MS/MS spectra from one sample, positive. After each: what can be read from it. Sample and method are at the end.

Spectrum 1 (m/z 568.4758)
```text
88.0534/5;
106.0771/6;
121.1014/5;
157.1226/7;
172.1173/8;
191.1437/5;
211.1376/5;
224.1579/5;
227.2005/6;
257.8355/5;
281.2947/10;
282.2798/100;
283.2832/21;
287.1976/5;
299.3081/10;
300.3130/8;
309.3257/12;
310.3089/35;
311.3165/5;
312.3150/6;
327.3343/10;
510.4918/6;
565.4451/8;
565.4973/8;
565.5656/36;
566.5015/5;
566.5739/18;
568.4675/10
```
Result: Low-mass fragments fit 157.1226 C9H17O2+, 121.1014 C9H13+. RT 9.4 min.

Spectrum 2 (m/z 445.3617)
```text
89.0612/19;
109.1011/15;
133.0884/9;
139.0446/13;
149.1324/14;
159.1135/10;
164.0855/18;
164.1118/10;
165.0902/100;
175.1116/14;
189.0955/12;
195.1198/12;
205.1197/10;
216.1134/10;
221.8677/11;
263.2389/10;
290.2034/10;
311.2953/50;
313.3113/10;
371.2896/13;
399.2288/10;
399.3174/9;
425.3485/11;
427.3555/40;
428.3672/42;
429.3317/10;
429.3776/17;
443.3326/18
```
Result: Low-mass fragments fit 149.1324 C11H17+, 109.1011 C8H13+. RT 8.1 min.

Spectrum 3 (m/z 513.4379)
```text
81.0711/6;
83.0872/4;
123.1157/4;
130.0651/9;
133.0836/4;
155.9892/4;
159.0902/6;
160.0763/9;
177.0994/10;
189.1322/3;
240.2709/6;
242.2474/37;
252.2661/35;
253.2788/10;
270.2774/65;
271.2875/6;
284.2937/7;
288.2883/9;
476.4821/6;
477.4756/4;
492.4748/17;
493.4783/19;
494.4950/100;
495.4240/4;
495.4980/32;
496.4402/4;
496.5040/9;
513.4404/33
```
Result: Tentative composition C33H57N2O2+. A better scan would help confirm this. RT 9.4 min.

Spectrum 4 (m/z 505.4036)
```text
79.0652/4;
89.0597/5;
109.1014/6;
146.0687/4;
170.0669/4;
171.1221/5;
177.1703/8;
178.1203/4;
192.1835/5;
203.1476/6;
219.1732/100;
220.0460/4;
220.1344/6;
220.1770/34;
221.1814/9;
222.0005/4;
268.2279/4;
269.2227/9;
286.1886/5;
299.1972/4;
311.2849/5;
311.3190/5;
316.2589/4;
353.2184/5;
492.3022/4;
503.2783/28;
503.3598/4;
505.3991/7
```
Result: Low-mass fragments fit 109.1014 C8H13+, 89.0597 C4H9O2+. RT 9.1 min.

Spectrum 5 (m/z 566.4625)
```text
109.1001/3;
115.0750/4;
117.0906/7 = C6H13O2+;
123.1155/4;
133.1010/3;
165.1595/3;
175.1329/12 = C9H19O3+;
205.1543/2;
281.2969/13;
282.2802/84 = C18H36NO+;
283.2850/20;
284.2711/4;
299.3038/11;
300.3044/3;
308.2949/8 = C20H38NO+;
309.3277/18;
310.3119/100 = C20H40NO+;
311.3102/15;
312.3145/4;
327.3358/14;
328.3423/3;
342.2838/5;
547.5599/2;
548.4506/4;
548.4908/4;
563.4934/4;
564.4971/5;
566.4680/12 = C30H64NO8+ (precursor)
```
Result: Tentative composition C30H64NO8+. This spectrum alone may not be enough to confirm it. Confidence 0.60. RT 9.2 min.

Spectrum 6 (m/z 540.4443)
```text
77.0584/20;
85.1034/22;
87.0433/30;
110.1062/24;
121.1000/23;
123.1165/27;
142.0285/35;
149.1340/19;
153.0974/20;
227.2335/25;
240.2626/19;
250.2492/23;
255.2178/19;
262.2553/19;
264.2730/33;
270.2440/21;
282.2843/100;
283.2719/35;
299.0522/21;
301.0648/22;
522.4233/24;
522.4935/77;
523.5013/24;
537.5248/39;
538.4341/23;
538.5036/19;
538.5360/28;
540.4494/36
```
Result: Low-mass fragments fit 123.1165 C9H15+, 87.0433 C4H7O2+. RT 9.0 min.

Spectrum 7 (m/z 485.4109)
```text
87.0436/6 = C4H7O2+;
112.0349/7;
128.0688/8;
130.0662/14;
142.0635/11;
147.0918/11 = C9H11N2+;
159.0918/13 = C10H11N2+;
160.0755/83 = C10H10NO+;
161.0908/7;
177.1020/23 = C10H13N2O+;
182.8357/9;
200.2100/9;
218.1221/7;
225.1688/7;
251.2352/7 = C17H31O+;
266.2815/8;
274.2320/8;
274.2764/7;
287.0760/7;
304.3146/7;
316.0627/6;
466.4161/8;
466.4671/33;
468.4006/21;
482.3286/7;
482.5358/7;
483.4938/6;
485.4093/100 = C31H53N2O2+ (precursor)
```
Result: [M+H]+ of C31H52N2O2; probably N-[2-(5-hydroxy-1H-indol-3-yl)ethyl]henicosanamide, CCCCCCCCCCCCCCCCCCCCC(=O)NCCc1c[nH]c2ccc(O)cc12 or a near isomer. Class: Indoles and derivatives. Confidence 0.75. RT 8.9 min.
Candidates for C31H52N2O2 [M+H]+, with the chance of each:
- 0.43 N-[2-(5-hydroxy-1H-indol-3-yl)ethyl]henicosanamide, CCCCCCCCCCCCCCCCCCCCC(=O)NCCc1c[nH]c2ccc(O)cc12
- 0.03 N-[2-(5-methoxy-1H-indol-3-yl)ethyl]icosanamide, CCCCCCCCCCCCCCCCCCCC(=O)NCCc1c[nH]c2ccc(OC)cc12
- 0.54 not listed

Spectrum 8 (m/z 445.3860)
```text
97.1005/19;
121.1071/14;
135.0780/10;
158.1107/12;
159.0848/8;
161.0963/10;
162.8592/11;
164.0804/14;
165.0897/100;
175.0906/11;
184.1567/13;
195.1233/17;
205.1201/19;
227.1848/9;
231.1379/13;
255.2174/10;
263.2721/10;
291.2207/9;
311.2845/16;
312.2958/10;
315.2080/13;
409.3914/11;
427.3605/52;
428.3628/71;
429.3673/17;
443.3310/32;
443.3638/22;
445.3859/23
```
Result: Low-mass fragments fit 97.1005 C7H13+. RT 8.1 min.

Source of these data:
Source: Homo sapiens
Mass spectrometer: maXis impact HD
Sample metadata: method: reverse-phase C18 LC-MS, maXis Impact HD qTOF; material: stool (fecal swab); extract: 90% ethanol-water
Dataset: American Gut Phase 1 - Metabolomics
